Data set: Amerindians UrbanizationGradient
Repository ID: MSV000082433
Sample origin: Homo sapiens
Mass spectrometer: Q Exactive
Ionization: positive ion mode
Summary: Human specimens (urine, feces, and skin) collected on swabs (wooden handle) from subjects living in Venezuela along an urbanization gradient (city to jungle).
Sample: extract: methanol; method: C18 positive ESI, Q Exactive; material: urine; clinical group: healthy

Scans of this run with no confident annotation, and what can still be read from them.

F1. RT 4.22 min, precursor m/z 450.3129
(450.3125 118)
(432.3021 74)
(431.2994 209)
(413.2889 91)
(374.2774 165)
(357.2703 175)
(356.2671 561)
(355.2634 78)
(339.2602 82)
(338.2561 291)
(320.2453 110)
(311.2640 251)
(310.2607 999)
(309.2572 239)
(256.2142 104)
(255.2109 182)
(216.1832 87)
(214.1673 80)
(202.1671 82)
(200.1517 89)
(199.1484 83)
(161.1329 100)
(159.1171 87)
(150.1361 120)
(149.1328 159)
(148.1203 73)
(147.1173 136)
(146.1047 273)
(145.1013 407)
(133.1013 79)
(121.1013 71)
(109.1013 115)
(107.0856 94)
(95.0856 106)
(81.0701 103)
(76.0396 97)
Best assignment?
Ion formula probably C26H42NO5+. What was isolated is the M+2 isotope of that ion.

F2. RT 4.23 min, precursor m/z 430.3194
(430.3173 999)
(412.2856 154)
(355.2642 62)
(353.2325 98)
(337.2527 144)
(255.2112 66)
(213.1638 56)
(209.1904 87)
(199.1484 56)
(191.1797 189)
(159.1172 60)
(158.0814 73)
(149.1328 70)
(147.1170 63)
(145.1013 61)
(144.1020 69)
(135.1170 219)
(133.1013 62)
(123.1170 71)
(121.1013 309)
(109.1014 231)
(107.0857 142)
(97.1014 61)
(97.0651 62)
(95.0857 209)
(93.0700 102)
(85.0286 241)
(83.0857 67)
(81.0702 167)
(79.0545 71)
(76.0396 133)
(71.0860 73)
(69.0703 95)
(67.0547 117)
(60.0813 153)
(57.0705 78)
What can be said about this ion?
Ion C23H44NO6+, likely [M+H]+ of C23H43NO6; structure open. Likely class: Fatty Acyls.
Peak assignments: 57.0705: C4H9+; 60.0813: C3H10N+; 67.0547: C5H7+; 69.0703: C5H9+; 71.0860: C5H11+; 76.0396: C2H6NO2+; 79.0545: C6H7+; 81.0702: C6H9+; 83.0857: C6H11+; 85.0286: C4H5O2+; 93.0700: C7H9+; 95.0857: C7H11+; 97.0651: C6H9O+; 97.1014: C7H13+; 107.0857: C8H11+; 109.1014: C8H13+; 121.1013: C9H13+; 123.1170: C9H15+; 133.1013: C10H13+; 135.1170: C10H15+; 144.1020: C7H14NO2+; 145.1013: C11H13+; 147.1170: C11H15+; 149.1328: C11H17+; 158.0814: C7H12NO3+; 159.1172: C12H15+; 191.1797: C14H23+; 199.1484: C15H19+; 209.1904: C14H25O+; 213.1638: C16H21+; 353.2325: C20H33O5+ loss of C3H11NO; 430.3173: precursor

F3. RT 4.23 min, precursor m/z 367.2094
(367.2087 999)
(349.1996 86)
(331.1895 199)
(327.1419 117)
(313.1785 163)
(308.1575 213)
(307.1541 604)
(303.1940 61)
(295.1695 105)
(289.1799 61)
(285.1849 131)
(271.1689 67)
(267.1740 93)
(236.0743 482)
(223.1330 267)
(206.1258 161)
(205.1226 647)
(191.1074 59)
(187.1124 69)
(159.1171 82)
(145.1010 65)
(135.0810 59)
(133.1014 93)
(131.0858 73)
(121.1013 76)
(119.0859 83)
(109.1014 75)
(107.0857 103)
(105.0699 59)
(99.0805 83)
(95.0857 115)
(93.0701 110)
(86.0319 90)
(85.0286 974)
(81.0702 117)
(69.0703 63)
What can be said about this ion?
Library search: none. No confident formula. Precursor loses 2 H2O to 331.1895, 3 H2O to 313.1785. Low-mass fragments fit 159.1171 C12H15+, 145.1010 C11H13+, 135.0810 C9H11O+, 133.1014 C10H13+, 131.0858 C10H11+, 121.1013 C9H13+, 119.0859 C9H11+, 109.1014 C8H13+, 107.0857 C8H11+, 105.0699 C8H9+, 95.0857 C7H11+, 93.0701 C7H9+, 85.0286 C4H5O2+, 81.0702 C6H9+, 69.0703 C5H9+.
